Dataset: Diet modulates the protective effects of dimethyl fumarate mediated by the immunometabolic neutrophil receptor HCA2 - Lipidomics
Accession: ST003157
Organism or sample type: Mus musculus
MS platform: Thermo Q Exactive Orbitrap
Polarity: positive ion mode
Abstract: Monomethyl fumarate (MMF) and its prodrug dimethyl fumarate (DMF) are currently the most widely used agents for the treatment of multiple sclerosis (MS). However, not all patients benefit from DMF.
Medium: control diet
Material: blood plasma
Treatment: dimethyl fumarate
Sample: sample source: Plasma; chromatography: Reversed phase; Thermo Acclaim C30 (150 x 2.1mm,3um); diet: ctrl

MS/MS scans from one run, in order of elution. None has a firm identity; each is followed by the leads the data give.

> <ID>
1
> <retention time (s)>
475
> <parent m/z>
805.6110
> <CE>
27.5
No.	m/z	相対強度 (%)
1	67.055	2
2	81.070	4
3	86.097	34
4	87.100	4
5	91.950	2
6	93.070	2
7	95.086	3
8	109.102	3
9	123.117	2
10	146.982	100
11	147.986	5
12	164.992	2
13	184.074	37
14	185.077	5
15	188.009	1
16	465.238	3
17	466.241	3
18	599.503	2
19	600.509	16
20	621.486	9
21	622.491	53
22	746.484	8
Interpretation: Ion formula probably C44H87NO9P+. What was isolated is the M+1 isotope of that ion. The spectrum may be mixed.

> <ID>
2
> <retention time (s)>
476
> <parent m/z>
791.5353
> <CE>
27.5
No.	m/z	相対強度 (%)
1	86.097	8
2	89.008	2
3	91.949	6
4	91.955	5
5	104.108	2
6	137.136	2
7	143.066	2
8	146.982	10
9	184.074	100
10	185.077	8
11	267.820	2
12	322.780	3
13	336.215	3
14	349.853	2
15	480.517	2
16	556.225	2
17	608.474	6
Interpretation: Ion formula probably C43H78NNaO8P+. What was isolated is the M+1 isotope of that ion. Estimated probability 0.64. The spectrum may be mixed.

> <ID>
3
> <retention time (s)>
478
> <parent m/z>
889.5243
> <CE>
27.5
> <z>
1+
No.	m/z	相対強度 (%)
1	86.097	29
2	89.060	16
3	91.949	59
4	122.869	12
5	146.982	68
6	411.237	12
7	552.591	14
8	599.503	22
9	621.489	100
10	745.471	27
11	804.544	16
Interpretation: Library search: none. Formula: undetermined. Low-mass fragments fit 89.060 C4H9O2+, 86.097 C5H12N+. Often a marker: 89.060 (polyethylene glycol unit), 86.097 (leucine or isoleucine immonium); isomers are possible.

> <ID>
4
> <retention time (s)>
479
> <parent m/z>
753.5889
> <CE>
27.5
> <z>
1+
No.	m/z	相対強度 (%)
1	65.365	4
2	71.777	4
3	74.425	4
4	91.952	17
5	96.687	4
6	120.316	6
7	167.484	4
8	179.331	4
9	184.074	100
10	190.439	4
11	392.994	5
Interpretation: Probably SM 38:4;O2, C43H81N2O6P, as [M+H]+. Estimated probability 0.81.
Fragment ions: 184.074 = C5H15NO4P+

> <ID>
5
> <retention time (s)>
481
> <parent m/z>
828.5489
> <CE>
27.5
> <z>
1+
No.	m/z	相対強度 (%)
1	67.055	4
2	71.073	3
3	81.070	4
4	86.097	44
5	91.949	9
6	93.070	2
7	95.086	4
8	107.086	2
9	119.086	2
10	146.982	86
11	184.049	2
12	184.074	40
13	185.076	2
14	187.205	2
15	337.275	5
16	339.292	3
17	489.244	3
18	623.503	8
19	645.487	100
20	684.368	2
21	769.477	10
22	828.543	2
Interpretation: Ion C46H80NNaO8P+, likely [M+Na]+ of C46H80NO8P; structure open. Class: Glycerophospholipids. Estimated probability 0.81.
Fragment ions: 769.477 = C43H71NaO8P+ (loss of C3H9N) | 337.275 = C21H37O3+ | 146.982 = C2H5NaO4P+ | 86.097 = C5H12N+ | 81.070 = C6H9+

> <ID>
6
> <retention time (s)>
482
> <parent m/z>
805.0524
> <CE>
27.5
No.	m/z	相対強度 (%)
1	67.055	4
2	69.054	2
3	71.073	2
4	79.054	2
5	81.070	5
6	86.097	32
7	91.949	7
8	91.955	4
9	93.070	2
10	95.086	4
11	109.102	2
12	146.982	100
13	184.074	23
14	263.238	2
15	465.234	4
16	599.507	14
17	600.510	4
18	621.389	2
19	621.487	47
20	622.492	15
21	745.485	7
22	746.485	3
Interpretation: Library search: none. Formula: undetermined. Low-mass fragments fit 86.097 C5H12N+, 81.070 C6H9+. The spectrum may be mixed.

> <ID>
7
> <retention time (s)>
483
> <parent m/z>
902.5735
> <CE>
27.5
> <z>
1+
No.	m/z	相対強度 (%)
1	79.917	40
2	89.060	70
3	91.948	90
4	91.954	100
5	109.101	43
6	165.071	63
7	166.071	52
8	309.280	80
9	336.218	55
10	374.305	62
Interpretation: Ion formula probably C47H85NO13P+. Another ion of the same compound would help confirm this. Estimated probability 0.73.
Fragment ions: 374.305 = C24H40NO2+ | 336.218 = C19H30NO4+ | 309.280 = C20H37O2+ | 166.071 = C5H12NO5+ | 165.071 = C13H9+ | 109.101 = C8H13+

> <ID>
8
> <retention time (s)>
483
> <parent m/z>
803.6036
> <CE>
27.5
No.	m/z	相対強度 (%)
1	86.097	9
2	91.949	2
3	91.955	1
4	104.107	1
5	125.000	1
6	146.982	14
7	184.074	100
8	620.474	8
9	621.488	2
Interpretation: Tentatively the lipid SM 42:7;O2 (C47H83N2O6P, [M+H]+). Estimated probability 0.61.
Fragment ions: 184.074 = C5H15NO4P+ | 86.097 = C5H12N+

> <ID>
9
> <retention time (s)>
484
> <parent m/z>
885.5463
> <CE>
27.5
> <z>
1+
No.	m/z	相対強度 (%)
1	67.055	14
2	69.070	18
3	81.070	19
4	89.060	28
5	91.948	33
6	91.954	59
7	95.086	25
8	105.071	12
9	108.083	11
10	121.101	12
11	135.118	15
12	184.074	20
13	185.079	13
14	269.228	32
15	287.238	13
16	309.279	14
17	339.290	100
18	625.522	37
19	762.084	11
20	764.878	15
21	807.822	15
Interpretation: Ion formula probably C47H82O13P+. Estimated probability 0.65.
Fragment ions: 339.290 = C21H39O3+ | 309.279 = C20H37O2+ | 287.238 = C20H31O+ | 269.228 = C20H29+ | 184.074 = C9H12O4+• | 135.118 = C10H15+ | 121.101 = C9H13+ | 105.071 = C8H9+ | 95.086 = C7H11+ | 81.070 = C6H9+ | 69.070 = C5H9+ | 67.055 = C5H7+

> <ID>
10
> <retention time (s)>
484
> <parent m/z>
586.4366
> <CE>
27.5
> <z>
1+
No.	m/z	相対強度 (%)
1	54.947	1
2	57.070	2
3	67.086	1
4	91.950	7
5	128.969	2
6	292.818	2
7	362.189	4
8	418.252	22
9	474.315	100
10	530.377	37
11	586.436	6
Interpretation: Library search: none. Tentative formulas, best first: C36H61NO3P+ (76% of fragment height). Losses from the precursor: C4H8 to 530.377.

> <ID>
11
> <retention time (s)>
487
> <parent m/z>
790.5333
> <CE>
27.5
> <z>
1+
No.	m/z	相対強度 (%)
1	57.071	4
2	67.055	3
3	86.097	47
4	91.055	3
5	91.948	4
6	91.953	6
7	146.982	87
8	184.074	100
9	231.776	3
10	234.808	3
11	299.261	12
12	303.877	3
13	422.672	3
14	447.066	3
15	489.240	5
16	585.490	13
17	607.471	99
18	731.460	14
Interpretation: Ion formula probably C43H78NNaO8P+. Class: Glycerophospholipids. Estimated probability 0.87.
Fragment ions: 731.460 = C40H69NaO8P+ (loss of C3H9N) | 489.240 = C25H39NaO6P+ | 299.261 = C18H35O3+ | 146.982 = C2H5NaO4P+ | 86.097 = C5H12N+ | 57.071 = C4H9+

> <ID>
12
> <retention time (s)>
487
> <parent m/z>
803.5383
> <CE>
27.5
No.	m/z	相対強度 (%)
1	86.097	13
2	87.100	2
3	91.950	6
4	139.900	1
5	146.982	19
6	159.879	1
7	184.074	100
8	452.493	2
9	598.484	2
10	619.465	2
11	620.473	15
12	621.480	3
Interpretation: Composition C44H78NNaO8P+; not identified further. Class: Glycerophospholipids. What was isolated is the M+1 isotope of that ion. Estimated probability 0.95. The spectrum may be mixed.

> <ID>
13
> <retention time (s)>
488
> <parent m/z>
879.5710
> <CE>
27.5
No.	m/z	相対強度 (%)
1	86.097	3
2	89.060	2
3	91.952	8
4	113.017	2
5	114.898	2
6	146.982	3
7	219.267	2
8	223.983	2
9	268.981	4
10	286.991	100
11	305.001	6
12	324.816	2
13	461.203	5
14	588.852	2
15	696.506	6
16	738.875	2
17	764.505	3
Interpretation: Probably PC 42:9, C50H82NO8P, as [M+Na]+. What was isolated is the M+1 isotope of that ion. Estimated probability 0.76. The spectrum may be mixed.

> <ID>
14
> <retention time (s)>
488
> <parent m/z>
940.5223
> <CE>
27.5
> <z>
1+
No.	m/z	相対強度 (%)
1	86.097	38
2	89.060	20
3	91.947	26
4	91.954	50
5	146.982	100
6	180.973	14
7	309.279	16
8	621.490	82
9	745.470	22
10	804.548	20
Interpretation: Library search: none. Formula: undetermined. Low-mass fragments fit 89.060 C4H9O2+, 86.097 C5H12N+. Often a marker: 89.060 (polyethylene glycol unit), 86.097 (leucine or isoleucine immonium); isomers are possible.

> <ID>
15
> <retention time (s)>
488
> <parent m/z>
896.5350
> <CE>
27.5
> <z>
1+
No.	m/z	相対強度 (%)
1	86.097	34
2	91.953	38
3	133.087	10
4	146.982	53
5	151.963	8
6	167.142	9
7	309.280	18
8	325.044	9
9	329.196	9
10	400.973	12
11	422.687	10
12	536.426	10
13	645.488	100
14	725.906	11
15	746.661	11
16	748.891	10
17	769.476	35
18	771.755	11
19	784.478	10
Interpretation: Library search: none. Formula: undetermined. Low-mass fragments fit 133.087 C6H13O3+, 86.097 C5H12N+. Often a marker: 86.097 (leucine or isoleucine immonium); isomers are possible.
